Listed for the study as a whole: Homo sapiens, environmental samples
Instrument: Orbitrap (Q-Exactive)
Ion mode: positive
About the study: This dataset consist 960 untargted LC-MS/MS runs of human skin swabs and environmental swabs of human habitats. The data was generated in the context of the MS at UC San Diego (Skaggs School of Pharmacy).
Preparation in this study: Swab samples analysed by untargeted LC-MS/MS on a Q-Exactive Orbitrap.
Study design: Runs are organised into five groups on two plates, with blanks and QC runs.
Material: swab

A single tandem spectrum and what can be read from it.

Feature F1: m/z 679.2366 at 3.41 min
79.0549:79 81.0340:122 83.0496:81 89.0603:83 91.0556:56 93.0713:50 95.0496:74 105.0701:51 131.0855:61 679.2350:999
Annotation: Composition C34H40NaO13+; not identified further. This ion alone may not settle the call.
